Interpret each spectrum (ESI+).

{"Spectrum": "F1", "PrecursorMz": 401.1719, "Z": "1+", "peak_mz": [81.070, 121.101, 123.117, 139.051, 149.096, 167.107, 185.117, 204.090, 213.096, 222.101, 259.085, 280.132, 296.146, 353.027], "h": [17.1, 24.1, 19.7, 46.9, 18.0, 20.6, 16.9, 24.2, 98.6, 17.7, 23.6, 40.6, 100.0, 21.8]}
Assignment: By mass alone: 167.107 C10H15O2+, 149.096 C10H13O+, 123.117 C9H15+, 81.070 C6H9+. No confident formula. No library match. It comes off at 186 s.

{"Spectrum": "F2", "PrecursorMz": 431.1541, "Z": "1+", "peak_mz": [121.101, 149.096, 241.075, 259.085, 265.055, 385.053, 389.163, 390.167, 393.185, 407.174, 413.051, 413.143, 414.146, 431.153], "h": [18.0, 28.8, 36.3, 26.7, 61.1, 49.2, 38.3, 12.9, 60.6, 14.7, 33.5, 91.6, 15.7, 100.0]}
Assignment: Precursor loses H2O to 413.143. By mass alone: 149.096 C10H13O+. No confident formula. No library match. It comes off at 106 s.

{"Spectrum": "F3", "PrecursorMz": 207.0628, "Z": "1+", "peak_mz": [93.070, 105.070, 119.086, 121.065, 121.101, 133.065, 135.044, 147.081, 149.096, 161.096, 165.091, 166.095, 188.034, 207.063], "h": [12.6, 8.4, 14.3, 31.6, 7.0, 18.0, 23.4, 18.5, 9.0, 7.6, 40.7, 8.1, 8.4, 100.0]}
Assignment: By mass alone: 121.065 C8H9O+, 105.070 C8H9+, 93.070 C7H9+. No confident formula. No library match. It comes off at 157 s.

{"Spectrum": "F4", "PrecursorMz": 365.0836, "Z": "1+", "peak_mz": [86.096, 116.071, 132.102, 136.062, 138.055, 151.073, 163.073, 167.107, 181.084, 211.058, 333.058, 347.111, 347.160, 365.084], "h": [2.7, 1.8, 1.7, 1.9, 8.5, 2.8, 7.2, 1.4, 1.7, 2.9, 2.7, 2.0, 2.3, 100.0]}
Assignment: Precursor loses CH4O to 333.058. By mass alone: 167.107 C10H15O2+, 138.055 C7H8NO2+, 136.062 C5H6N5+, 132.102 C6H14NO2+, 116.071 C5H10NO2+, 86.096 C5H12N+. No confident formula. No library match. It comes off at 180 s.

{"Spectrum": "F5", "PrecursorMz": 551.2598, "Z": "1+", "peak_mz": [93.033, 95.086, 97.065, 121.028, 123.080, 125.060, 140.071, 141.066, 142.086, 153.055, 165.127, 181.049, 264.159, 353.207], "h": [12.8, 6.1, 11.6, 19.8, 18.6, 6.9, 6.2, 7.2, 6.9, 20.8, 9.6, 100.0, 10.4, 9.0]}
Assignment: Formula candidates: C27H39N2O10+, score 0.56. Assuming C27H39N2O10+: fragment formulas: 353.207 C18H29N2O5+, 264.159 C15H22NO3+, 181.049 C9H9O4+, 165.127 C11H17O+, 153.055 C8H9O3+, 142.086 C7H12NO2+, 141.066 C6H9N2O2+, 140.071 C7H10NO2+, 125.060 C7H9O2+, 123.080 C8H11O+, 121.028 C7H5O2+, 97.065 C6H9O+, 95.086 C7H11+, 93.033 C6H5O+. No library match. It comes off at 191 s.

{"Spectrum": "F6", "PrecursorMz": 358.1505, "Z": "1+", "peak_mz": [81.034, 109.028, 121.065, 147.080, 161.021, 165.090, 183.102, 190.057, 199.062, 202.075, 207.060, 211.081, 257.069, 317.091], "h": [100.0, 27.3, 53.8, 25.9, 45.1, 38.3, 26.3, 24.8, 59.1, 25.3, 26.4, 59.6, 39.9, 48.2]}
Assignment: By mass alone: 121.065 C8H9O+, 109.028 C6H5O2+, 81.034 C5H5O+. No confident formula. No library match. It comes off at 152 s.

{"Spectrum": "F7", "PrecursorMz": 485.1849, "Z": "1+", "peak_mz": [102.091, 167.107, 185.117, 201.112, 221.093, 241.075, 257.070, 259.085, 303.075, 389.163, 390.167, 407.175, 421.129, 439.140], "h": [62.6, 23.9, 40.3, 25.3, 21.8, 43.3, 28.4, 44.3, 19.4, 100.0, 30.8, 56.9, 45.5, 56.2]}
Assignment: By mass alone: 167.107 C10H15O2+, 102.091 C5H12NO+. No confident formula. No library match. It comes off at 112 s.

{"Spectrum": "F8", "PrecursorMz": 332.1701, "Z": "1+", "peak_mz": [93.034, 97.065, 121.101, 123.044, 125.060, 139.039, 153.055, 167.034, 167.107, 181.049, 182.053, 199.060, 200.063, 201.052], "h": [2.5, 5.5, 3.1, 4.4, 2.7, 2.6, 27.0, 3.0, 2.9, 100.0, 6.0, 95.2, 4.9, 2.6], "ion": ["", "C6H9O+", "", "C7H7O2+", "", "", "C8H9O3+", "", "", "C9H9O4+", "", "C9H11O5+", "", ""]}
Assignment: Tentative composition C15H26NO7+. It comes off at 192 s.

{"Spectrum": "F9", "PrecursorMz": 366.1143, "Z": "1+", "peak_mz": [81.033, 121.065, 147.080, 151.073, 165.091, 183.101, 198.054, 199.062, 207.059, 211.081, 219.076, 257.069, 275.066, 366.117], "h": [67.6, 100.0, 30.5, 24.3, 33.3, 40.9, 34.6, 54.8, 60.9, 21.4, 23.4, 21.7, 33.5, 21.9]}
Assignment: By mass alone: 121.065 C8H9O+, 81.033 C5H5O+. No confident formula. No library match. It comes off at 153 s.

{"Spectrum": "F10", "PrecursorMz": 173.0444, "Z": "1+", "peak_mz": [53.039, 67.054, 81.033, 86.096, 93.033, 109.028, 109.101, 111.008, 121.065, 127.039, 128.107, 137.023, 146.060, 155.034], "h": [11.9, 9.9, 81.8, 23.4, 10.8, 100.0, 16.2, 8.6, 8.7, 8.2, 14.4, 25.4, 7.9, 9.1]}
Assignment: Precursor loses 2 H2O to 137.023, CH2O2 + H2O to 109.028. By mass alone: 155.034 C7H7O4+, 127.039 C6H7O3+, 111.008 C5H3O3+, 109.028 C6H5O2+, 93.033 C6H5O+, 81.033 C5H5O+, 67.054 C5H7+, 53.039 C4H5+. No confident formula. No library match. It comes off at 139 s.

{"Spectrum": "F11", "PrecursorMz": 595.1996, "Z": "1+", "peak_mz": [153.054, 177.052, 181.049, 199.060, 221.042, 239.053, 309.094, 310.098], "h": [3.5, 14.4, 16.3, 5.1, 9.9, 5.0, 100.0, 7.3], "ion": ["", "C8H10NaO3+", "C9H9O4+", "C9H11O5+", "C9H10NaO5+", "C9H12NaO6+", "C13H18NaO7+", ""]}
Assignment: Tentative composition C26H36NaO14+. It comes off at 193 s.

{"Spectrum": "F12", "PrecursorMz": 327.0706, "Z": "1+", "peak_mz": [81.033, 81.070, 109.028, 127.039, 137.023, 155.034, 165.091, 257.046, 257.070, 259.086, 275.081, 285.041, 285.066, 303.076], "h": [100.0, 16.1, 42.5, 22.6, 17.7, 46.2, 14.4, 25.3, 32.1, 14.1, 17.3, 49.2, 17.7, 31.3], "ion": ["C5H5O+", "C6H9+", "C6H5O2+", "C6H7O3+", "C7H5O3+", "C7H7O4+", "C10H13O2+", "", "", "", "", "", "", ""]}
Assignment: Tentative composition C14H15O9+. Another ion of the same compound would help confirm this. It comes off at 117 s.

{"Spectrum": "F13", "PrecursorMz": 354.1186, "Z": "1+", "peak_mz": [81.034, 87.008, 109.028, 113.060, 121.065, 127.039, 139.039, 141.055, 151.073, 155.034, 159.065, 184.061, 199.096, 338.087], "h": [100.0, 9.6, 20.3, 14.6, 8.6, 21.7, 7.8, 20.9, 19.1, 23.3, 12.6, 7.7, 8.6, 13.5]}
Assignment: Formula candidates: C16H20NO8+, score 0.56. Assuming C16H20NO8+: main product ions: 338.087 C15H16NO8+, 199.096 C10H15O4+, 184.061 C8H10NO4+, 159.065 C7H11O4+, 155.034 C7H7O4+, 141.055 C7H9O3+, 139.039 C7H7O3+, 127.039 C6H7O3+, 121.065 C8H9O+, 113.060 C6H9O2+, 109.028 C6H5O2+, 87.008 C3H3O3+, 81.034 C5H5O+. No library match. It comes off at 152 s.

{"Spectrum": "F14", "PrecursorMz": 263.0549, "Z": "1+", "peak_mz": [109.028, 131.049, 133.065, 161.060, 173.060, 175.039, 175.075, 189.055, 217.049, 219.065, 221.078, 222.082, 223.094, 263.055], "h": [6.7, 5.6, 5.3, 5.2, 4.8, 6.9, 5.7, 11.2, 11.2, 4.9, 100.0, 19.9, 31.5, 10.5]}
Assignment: Tentative composition C13H11O6+. Another ion of the same compound would help confirm this. Some main peaks are unassigned, so the spectrum may be mixed. It comes off at 133 s.

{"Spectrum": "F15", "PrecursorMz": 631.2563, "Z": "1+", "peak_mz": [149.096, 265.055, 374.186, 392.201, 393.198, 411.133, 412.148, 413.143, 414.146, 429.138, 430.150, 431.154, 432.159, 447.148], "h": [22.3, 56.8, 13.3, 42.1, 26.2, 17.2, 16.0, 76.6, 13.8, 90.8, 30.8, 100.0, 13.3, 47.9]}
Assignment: By mass alone: 149.096 C10H13O+. No confident formula. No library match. It comes off at 108 s.

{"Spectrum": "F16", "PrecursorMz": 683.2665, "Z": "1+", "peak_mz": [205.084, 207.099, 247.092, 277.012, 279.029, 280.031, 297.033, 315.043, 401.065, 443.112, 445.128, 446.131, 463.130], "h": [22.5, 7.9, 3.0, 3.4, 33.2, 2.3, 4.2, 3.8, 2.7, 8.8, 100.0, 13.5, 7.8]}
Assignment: No confident formula. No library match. It comes off at 111 s.

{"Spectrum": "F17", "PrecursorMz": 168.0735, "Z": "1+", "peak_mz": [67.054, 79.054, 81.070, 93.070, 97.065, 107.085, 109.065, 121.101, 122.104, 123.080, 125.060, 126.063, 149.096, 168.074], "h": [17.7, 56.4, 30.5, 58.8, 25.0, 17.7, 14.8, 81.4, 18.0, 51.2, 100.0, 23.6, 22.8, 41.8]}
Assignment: Composition C9H11O3+; not identified further. The selected precursor is its M+1 isotope peak. It comes off at 158 s.

{"Spectrum": "F18", "PrecursorMz": 155.1066, "Z": "1+", "peak_mz": [67.054, 71.049, 81.033, 93.070, 95.085, 97.065, 109.028, 109.101, 111.080, 119.085, 127.039, 137.023, 137.096, 155.106], "h": [20.3, 19.6, 49.6, 16.8, 14.7, 17.7, 100.0, 43.2, 12.0, 11.7, 13.7, 20.0, 17.1, 21.8], "ion": ["C5H7+ (loss of C4H8O2)", "C4H7O+ (loss of C5H8O)", "C5H5O+ (loss of C4H10O)", "C7H9+ (loss of C2H6O2)", "C7H11+ (loss of C2H4O2)", "C6H9O+ (loss of C3H6O)", "", "C8H13+ (loss of CH2O2)", "C7H11O+ (loss of C2H4O)", "C9H11+ (loss of 2 H2O)", "", "", "C9H13O+ (loss of H2O)", "precursor"]}
Assignment: Likely formula C9H14O2 ([M+H]+, ion C9H15O2+). It comes off at 147 s.

{"Spectrum": "F19", "PrecursorMz": 244.1540, "Z": "1+", "peak_mz": [70.065, 79.054, 118.123, 121.101, 127.039, 139.052, 165.091, 167.107, 168.102, 183.102, 185.117, 208.133, 213.096, 226.144], "h": [33.7, 33.4, 87.4, 62.6, 37.3, 51.0, 37.0, 77.4, 96.5, 40.0, 100.0, 33.8, 91.7, 79.7], "ion": ["C4H8N+", "C6H7+", "C6H16NO+", "", "C6H7O3+", "", "C10H13O2+ (loss of C2H9NO2)", "C10H15O2+ (loss of C2H7NO2)", "C9H14NO2+ (loss of C3H8O2)", "C10H15O3+ (loss of C2H7NO)", "C10H17O3+ (loss of C2H5NO)", "C12H18NO2+ (loss of 2 H2O)", "", "C12H20NO3+ (loss of H2O)"]}
Assignment: Tentative composition C12H22NO4+. It comes off at 190 s.

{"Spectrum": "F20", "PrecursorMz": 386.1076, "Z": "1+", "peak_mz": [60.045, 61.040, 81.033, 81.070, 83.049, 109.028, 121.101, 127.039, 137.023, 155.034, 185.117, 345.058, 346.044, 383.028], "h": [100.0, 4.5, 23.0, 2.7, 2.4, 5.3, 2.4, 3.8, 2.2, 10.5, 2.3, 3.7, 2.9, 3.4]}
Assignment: Formula candidates: C16H20NO10+, score 0.87. Assuming C16H20NO10+: main product ions: 155.034 C7H7O4+, 109.028 C6H5O2+, 81.033 C5H5O+. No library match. It comes off at 128 s.

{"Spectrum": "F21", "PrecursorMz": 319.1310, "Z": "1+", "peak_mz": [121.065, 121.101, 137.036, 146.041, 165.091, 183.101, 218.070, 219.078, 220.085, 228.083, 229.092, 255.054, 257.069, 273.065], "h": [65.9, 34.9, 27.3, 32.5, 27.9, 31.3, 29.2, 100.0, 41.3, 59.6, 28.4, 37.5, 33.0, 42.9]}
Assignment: By mass alone: 165.091 C10H13O2+, 121.065 C8H9O+. No confident formula. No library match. It comes off at 152 s.

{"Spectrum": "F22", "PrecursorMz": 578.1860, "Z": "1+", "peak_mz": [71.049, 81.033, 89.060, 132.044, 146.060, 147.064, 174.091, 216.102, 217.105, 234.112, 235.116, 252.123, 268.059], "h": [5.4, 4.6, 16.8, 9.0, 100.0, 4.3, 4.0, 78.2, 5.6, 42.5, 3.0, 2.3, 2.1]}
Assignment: By mass alone: 89.060 C4H9O2+, 71.049 C4H7O+. No confident formula. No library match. It comes off at 137 s.

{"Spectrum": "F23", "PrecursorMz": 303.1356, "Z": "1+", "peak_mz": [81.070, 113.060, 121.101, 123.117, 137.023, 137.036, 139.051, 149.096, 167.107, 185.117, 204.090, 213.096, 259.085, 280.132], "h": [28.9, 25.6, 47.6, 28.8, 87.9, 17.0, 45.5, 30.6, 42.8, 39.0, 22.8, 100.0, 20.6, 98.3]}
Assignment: By mass alone: 149.096 C10H13O+, 123.117 C9H15+, 113.060 C6H9O2+, 81.070 C6H9+. No confident formula. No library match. It comes off at 189 s.

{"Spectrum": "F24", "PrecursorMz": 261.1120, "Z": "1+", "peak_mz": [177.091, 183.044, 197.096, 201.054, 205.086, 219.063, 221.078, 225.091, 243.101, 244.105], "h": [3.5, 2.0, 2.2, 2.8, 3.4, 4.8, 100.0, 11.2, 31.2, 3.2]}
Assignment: Likely formula C15H16O4 ([M+H]+, ion C15H17O4+). Some main peaks are unassigned, so the spectrum may be mixed. It comes off at 161 s.

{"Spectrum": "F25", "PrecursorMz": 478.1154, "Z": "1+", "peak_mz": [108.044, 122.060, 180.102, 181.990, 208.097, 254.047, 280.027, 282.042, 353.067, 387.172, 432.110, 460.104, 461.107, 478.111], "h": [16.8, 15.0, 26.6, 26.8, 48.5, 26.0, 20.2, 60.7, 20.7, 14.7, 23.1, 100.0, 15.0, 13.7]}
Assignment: Precursor loses H2O to 460.104, CH2O2 to 432.110. By mass alone: 122.060 C7H8NO+, 108.044 C6H6NO+. No confident formula. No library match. It comes off at 164 s.

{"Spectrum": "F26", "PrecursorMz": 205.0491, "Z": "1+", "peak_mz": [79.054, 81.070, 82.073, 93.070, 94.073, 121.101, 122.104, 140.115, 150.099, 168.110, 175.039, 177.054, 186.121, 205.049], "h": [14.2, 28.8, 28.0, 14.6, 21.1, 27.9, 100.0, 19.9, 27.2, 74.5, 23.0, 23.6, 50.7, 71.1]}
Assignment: Tentative composition C11H9O4+. Some main peaks are unassigned, so the spectrum may be mixed. It comes off at 105 s.

{"Spectrum": "F27", "PrecursorMz": 363.1056, "Z": "1+", "peak_mz": [81.034, 81.070, 102.091, 121.101, 123.117, 141.055, 146.118, 165.089, 169.047, 185.117, 217.047, 303.097, 331.092, 363.104], "h": [12.4, 12.1, 12.8, 13.8, 9.5, 8.7, 9.7, 6.7, 12.2, 10.1, 69.2, 7.0, 8.6, 100.0], "ion": ["C5H5O+", "C6H9+", "", "", "C9H15+", "C7H9O3+", "", "C8H14NaO2+", "C6H10NaO4+", "C10H17O3+", "C10H10NaO4+", "", "", "precursor"]}
Assignment: Tentative composition C16H20NaO8+. A better scan would help confirm this. It comes off at 159 s.

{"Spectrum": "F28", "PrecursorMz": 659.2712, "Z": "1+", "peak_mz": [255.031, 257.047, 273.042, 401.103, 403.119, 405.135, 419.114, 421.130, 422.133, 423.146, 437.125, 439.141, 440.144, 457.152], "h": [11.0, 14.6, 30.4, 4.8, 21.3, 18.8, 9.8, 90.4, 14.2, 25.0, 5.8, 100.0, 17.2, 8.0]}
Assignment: Formula candidates: C35H39N4O9+, score 0.12. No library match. It comes off at 107 s.

{"Spectrum": "F29", "PrecursorMz": 388.2445, "Z": "1+", "peak_mz": [69.070, 81.034, 113.096, 123.080, 141.091, 142.086, 153.091, 165.127, 238.144, 264.160, 282.170, 335.196, 353.206, 371.218], "h": [34.7, 26.3, 22.7, 33.5, 40.4, 34.0, 36.8, 26.7, 100.0, 29.6, 62.5, 25.3, 21.6, 24.4], "ion": ["C5H9+", "C5H5O+", "C7H13O+", "C8H11O+", "C8H13O2+", "C7H12NO2+", "C9H13O2+", "C11H17O+", "C13H20NO3+", "C15H22NO3+", "C15H24NO4+", "C18H27N2O4+ (loss of 2 H2O + NH3)", "C18H29N2O5+ (loss of H2O + NH3)", "C18H31N2O6+ (loss of NH3)"]}
Assignment: Tentative composition C18H34N3O6+. A better scan would help confirm this. It comes off at 182 s.

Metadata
Organism or sample type: Alternaria
Instrument: Q Exactive
Preparation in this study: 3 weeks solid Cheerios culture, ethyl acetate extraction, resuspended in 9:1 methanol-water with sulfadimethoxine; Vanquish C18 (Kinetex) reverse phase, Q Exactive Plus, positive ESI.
This injection: method: C18 reverse phase, positive ESI, Q Exactive; time: 3 weeks; material: fungal culture extract; extract: ethyl acetate
Dataset: Chemical and Genetic Fungal Diversity
Keywords: LCMS, ALTERNARIA
